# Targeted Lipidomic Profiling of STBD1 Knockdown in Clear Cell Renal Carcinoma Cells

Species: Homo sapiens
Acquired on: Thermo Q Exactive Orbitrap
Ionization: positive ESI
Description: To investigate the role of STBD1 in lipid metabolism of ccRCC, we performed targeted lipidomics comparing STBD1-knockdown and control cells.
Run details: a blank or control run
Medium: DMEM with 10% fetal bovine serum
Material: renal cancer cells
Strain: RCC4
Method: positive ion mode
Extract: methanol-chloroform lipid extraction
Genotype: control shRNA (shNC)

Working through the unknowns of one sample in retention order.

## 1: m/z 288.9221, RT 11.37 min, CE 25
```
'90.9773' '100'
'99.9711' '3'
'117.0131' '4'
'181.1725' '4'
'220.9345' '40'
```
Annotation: Reads as inorganic or metal-containing ion.

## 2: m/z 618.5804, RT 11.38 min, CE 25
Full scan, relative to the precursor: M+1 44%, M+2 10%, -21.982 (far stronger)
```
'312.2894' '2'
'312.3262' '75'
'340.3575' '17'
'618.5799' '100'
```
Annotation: Composition C38H77NNaO3+; not identified further. This ion alone may not settle the call.

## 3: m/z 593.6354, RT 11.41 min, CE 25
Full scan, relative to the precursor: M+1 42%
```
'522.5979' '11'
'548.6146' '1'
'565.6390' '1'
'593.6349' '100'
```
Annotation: Tentative composition C39H81N2O+.

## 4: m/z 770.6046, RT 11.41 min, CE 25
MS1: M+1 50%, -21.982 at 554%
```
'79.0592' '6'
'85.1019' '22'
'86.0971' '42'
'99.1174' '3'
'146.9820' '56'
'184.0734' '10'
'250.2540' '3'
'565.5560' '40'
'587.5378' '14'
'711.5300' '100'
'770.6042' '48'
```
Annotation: Composition C42H86NNaO7P+; not identified further. This ion alone may not settle the call.

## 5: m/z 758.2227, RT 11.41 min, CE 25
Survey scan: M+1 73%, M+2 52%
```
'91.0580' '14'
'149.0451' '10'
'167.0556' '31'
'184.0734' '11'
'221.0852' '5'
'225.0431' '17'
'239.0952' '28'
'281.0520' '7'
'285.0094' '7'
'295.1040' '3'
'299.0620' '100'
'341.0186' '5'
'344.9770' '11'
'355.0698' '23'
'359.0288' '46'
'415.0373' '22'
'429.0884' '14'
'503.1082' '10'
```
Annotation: Reads as siloxane background ion.

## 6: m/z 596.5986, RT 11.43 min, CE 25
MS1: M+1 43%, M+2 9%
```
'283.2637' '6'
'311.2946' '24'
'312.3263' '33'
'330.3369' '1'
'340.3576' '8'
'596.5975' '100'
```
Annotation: Composition C38H78NO3+; not identified further.

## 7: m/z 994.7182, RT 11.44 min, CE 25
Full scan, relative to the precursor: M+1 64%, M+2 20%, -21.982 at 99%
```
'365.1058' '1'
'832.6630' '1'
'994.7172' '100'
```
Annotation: Composition C54H101NNaO13+; not identified further.

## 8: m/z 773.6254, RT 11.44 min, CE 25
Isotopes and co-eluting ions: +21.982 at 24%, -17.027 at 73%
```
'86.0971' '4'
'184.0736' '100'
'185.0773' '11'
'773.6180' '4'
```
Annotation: Probably PC O-36:2, C44H86NO7P, as [M+H]+. What was isolated is the M+1 isotope of that ion.

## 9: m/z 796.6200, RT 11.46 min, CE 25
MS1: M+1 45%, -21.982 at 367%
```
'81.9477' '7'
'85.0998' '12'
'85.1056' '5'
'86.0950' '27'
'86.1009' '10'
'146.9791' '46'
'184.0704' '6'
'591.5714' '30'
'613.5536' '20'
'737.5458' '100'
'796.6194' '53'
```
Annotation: Composition C44H88NNaO7P+; not identified further. This ion alone may not settle the call.

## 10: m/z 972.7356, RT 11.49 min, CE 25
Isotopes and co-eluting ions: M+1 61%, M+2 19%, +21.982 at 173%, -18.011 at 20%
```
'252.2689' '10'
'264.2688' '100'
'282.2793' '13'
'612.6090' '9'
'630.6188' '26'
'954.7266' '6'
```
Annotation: Composition C54H102NO13+; not identified further.

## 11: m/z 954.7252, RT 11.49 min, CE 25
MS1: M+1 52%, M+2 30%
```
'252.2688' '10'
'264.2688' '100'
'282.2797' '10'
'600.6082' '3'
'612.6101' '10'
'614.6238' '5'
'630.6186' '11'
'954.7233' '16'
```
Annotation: Composition C54H100NO12+; not identified further.

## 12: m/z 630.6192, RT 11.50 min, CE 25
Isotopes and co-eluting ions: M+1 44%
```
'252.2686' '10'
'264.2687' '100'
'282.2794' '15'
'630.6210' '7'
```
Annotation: Composition C42H80NO2+; not identified further.

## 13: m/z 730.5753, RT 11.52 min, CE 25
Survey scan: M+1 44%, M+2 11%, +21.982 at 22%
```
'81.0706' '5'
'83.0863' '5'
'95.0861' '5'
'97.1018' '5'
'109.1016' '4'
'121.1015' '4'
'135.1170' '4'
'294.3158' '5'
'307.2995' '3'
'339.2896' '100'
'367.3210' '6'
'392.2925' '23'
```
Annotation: Composition C41H81NO7P+; not identified further.

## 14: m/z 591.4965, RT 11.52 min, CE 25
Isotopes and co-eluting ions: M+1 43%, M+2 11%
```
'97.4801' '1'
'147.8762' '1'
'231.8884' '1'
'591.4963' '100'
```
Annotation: Composition C35H68NaO5+; not identified further. This scan alone may not settle the call.

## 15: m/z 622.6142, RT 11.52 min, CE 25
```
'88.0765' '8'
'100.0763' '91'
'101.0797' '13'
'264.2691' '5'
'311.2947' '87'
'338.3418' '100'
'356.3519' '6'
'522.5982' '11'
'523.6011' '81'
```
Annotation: Composition C40H80NO3+; not identified further. The spectrum may be mixed.

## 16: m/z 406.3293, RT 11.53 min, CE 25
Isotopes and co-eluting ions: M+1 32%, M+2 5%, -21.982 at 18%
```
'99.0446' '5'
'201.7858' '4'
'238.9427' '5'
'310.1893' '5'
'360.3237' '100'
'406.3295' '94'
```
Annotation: Tentative composition C23H45NNaO3+. This scan alone may not settle the call.

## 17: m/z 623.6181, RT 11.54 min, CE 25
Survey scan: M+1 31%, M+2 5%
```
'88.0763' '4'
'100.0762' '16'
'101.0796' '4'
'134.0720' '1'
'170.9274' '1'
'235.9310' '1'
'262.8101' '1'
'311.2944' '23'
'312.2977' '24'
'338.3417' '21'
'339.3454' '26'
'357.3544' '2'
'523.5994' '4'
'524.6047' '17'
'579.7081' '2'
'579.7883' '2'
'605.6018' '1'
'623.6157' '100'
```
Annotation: Composition C40H80NO3+; not identified further. What was isolated is the M+1 isotope of that ion.

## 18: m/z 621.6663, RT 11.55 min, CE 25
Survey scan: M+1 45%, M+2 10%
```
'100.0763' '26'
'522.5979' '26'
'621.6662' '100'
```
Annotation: Tentative composition C41H85N2O+.

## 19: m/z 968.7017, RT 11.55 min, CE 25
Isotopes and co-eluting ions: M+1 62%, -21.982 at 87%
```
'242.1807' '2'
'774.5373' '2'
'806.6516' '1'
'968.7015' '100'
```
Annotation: Tentative composition C52H99NNaO13+. Class: Sphingolipids. This scan alone may not settle the call.
Peaks: 774.5373 C39H77NNaO12+; 806.6516 C46H89NNaO8+; 968.7015 C52H99NNaO13+ (precursor)
